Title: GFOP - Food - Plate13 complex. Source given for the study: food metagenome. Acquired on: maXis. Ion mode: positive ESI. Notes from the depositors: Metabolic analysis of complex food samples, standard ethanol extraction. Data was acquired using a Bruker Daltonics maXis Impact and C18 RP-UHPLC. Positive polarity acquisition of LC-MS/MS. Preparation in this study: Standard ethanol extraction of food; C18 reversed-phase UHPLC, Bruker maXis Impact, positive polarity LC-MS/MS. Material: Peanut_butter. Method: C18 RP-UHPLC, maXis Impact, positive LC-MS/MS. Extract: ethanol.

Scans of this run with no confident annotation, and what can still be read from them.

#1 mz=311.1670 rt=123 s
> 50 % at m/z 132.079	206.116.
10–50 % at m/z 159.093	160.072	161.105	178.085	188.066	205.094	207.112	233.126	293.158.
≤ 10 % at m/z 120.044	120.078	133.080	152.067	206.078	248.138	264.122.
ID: Neutral losses: H2O to 293.158. Formula candidates: C14H23N4O4+ 0.37. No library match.

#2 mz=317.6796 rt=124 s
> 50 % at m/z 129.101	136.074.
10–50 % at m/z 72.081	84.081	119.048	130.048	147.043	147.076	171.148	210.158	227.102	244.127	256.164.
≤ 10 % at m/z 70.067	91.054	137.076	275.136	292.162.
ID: By mass alone: 84.081 C5H10N+, 72.081 C4H10N+. Formula: undetermined. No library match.

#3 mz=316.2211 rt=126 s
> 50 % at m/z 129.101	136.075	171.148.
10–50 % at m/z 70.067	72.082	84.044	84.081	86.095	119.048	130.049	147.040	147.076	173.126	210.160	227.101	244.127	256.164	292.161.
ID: Assigned ions: 171.148 C9H19N2O+, 136.075 C8H10NO+, 129.101 C6H13N2O+, 72.082 C4H10N+. C15H30N3O4+; most likely C15H29N3O4 as [M+H]+. No structure assigned.

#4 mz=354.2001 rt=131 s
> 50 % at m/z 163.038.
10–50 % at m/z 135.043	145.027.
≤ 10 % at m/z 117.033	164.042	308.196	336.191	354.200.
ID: Formula candidates: C17H28N3O5+ 0.70. The first would be C17H27N3O5 as [M+H]+. If C17H28N3O5+: main product ions: 163.038 C9H7O3+, 135.043 C8H7O2+. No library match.

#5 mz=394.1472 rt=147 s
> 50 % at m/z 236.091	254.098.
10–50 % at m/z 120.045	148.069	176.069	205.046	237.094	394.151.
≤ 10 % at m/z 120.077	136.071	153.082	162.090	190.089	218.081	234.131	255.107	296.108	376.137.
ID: Fragments: 236.091 C12H14NO4+, 205.046 C11H9O4+, 120.045 C7H6NO+. Ion formula probably C19H24NO8+.

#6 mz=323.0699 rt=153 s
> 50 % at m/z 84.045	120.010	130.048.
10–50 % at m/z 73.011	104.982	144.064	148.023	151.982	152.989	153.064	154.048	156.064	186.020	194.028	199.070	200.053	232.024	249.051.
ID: Neutral losses: C5H7NO3 to 194.028. Main product ions: 151.982 C3H6NO2S2+, 130.048 C5H8NO3+, 120.010 C3H6NO2S+, 84.045 C4H6NO+. [M+H]+ of C11H18N2O5S2; best candidate, uncertain: gamma-glutamyl-S-allylmercaptocysteine, C=CCSSCC(NC(=O)CCC(N)C(=O)O)C(=O)O. Class: Carboxylic acids and derivatives.
Possible structures for C11H18N2O5S2 [M+H]+ (probability): 0.68 gamma-glutamyl-S-allylmercaptocysteine, C=CCSSCC(NC(=O)CCC(N)C(=O)O)C(=O)O; 0.32 none of these

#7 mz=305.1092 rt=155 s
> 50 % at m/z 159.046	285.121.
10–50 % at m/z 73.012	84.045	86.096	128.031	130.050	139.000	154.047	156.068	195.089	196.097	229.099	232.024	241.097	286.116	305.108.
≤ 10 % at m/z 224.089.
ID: By mass alone: 86.096 C5H12N+, 84.045 C4H6NO+. Formula: undetermined. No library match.

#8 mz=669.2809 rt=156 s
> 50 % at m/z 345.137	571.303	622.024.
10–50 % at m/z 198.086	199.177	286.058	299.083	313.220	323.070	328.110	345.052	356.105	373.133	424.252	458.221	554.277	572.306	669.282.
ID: Neutral losses: H3PO4 to 571.303. Formula: undetermined. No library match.

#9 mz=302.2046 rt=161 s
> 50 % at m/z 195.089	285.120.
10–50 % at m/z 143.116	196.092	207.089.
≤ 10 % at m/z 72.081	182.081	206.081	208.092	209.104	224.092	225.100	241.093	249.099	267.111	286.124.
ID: Main product ions: 143.116 C7H15N2O+, 72.081 C4H10N+. C14H28N3O4+; most likely C14H27N3O4 as [M+H]+. No structure assigned. Much of the strong signal is not assigned to this ion.

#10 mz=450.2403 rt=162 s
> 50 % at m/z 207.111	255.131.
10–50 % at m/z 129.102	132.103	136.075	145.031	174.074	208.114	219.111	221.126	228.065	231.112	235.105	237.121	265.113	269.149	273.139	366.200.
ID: By mass alone: 132.103 C6H14NO2+. Formula candidates: C23H36N3O4S+ 0.09. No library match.

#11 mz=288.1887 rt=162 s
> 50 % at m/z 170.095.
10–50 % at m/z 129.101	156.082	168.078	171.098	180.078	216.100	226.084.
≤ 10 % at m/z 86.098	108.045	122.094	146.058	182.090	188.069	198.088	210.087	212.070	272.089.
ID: By mass alone: 86.098 C5H12N+. Formula candidates: C13H26N3O4+ 0.20. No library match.

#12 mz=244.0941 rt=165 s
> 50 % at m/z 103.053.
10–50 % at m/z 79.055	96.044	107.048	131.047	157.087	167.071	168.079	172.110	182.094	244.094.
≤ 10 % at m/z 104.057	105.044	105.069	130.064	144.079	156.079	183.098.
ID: C14H14NO3+; most likely C14H13NO3 as [M+H]+. No structure assigned.
Possible structures (probability): 0.15 3-phenyl-2-pyridin-2-yloxypropanoic acid, O=C(O)C(Cc1ccccc1)Oc1ccccn1 as [M+H]+; 0.06 2-(2-formylpyrrol-1-yl)-3-phenylpropanoic acid, O=Cc1cccn1C(Cc1ccccc1)C(=O)O as [M+H]+; 0.04 2-(3-hydroxypyridin-1-ium-1-yl)-3-phenylpropanoate, O=C(O)C(Cc1ccccc1)[n+]1cccc(O)c1 as [M]+; 0.04 3-(4-oxo-1-pyridinyl)-2-phenylpropanoic acid, O=C(O)C(Cn1ccc(=O)cc1)c1ccccc1 as [M+H]+; 0.71 none of these

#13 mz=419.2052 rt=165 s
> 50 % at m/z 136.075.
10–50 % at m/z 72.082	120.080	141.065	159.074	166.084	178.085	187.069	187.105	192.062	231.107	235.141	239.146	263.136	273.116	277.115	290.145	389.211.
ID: Neutral losses: C6H12O6 to 239.146. By mass alone: 72.082 C4H10N+. Formula: undetermined. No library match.

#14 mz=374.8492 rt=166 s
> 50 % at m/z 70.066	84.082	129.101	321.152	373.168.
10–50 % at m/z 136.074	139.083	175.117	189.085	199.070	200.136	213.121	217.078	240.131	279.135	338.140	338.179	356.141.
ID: By mass alone: 84.082 C5H10N+, 70.066 C4H8N+. Formula: undetermined. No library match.

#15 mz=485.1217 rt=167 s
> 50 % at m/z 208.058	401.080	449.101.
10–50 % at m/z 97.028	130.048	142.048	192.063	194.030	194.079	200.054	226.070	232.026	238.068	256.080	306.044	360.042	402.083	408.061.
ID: Neutral losses: 2 H2O to 449.101. Formula candidates: C16H25N2O15+ 0.16. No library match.

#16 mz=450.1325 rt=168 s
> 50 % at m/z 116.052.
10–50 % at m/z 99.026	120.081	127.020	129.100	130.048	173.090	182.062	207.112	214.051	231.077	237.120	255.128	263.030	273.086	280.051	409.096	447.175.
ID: Peaks explained: 127.020 C6H7OS+, 116.052 C5H10NS+, 99.026 C5H7S+. [M+H]+ of C17H27N3O7S2; a weak lead is CC=CSCC(NC(=O)CCC(N)C(=O)O)C(=O)NC(CS(=O)C=CC)C(=O)O or something close to it.

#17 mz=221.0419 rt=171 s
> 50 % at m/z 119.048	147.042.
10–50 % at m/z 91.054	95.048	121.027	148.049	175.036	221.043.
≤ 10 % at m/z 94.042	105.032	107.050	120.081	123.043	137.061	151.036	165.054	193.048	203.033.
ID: Neutral losses: CH2O2 to 175.036, C2H2O3 to 147.042. Ion formula probably C11H9O5+. Another ion of the same compound would help confirm this.

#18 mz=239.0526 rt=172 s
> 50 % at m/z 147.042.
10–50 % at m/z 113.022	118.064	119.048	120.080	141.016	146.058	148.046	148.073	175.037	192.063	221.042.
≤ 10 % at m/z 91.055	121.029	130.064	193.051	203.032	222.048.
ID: Neutral losses: H2O to 221.042, CH2O2 + H2O to 175.037. Formula candidates: C10H8N4NaO2+ 0.11. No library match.

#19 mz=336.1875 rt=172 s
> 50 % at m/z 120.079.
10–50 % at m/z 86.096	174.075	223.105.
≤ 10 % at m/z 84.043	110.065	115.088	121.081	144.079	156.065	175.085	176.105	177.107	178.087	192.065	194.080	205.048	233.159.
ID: C17H26N3O4+; most likely C17H25N3O4 as [M+H]+. No structure assigned.

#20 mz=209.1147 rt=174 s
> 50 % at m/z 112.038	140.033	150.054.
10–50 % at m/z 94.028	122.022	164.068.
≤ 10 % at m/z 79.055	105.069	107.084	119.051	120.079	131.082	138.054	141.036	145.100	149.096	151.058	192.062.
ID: Fragment formulas: 149.096 C10H13O+, 145.100 C11H13+, 107.084 C8H11+, 105.069 C8H9+. Ion formula probably C12H17O3+. Much of the strong signal is not assigned to this ion.

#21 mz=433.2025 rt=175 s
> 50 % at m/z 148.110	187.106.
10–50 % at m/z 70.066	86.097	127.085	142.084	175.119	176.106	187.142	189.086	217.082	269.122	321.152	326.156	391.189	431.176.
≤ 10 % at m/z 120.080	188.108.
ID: Neutral losses: C2H2O to 391.189. By mass alone: 86.097 C5H12N+, 70.066 C4H8N+. Formula: undetermined. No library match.

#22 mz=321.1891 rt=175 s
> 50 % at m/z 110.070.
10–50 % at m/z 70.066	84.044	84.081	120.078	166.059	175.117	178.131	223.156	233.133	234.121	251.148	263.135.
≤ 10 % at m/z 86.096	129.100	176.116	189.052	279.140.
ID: By mass alone: 84.081 C5H10N+, 84.044 C4H6NO+, 70.066 C4H8N+. Formula candidates: C16H25N4O3+ 0.17. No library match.

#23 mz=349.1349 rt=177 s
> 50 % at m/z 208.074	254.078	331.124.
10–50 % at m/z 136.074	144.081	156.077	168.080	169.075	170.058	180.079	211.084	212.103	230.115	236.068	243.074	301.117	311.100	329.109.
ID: Neutral losses: H2O to 331.124, C6H12O6 to 169.075. Fragment formulas: 331.124 C17H19N2O5+, 254.078 C15H12NO3+, 208.074 C14H10NO+. C17H21N2O6+; most likely C17H20N2O6 as [M+H]+. No structure assigned.

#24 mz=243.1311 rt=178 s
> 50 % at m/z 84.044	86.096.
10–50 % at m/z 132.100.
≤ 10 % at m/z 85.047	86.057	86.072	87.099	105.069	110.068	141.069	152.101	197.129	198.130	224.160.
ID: C11H19N2O4+; most likely C11H18N2O4 as [M+H]+. No structure assigned. Class: Carboxylic acids and derivatives.
Possible structures for C11H18N2O4 [M+H]+ (probability): 0.26 Pyroglutamylleucine, CC(C)CC(NC(=O)C1CCC(=O)N1)C(=O)O; 0.74 none of these

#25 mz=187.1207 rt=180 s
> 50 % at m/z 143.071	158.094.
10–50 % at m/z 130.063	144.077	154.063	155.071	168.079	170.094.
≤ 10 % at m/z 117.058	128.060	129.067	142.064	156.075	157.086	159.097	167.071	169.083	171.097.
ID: Neutral losses: NH3 to 170.094. Fragments: 170.094 C12H12N+, 158.094 C11H12N+, 130.063 C9H8N+. [M+H]+ of C12H14N2; best candidate, uncertain: Tetrahydroharman, CC1NCCc2c1[nH]c1ccccc21.
Possible structures for C12H14N2 [M+H]+ (probability): 0.63 Tetrahydroharman, CC1NCCc2c1[nH]c1ccccc21; 0.06 1-methyl-2,3,4,5-tetrahydro-1H-pyrido[4,3-b]indole, CC1NCCc2[nH]c3ccccc3c21; 0.31 none of these
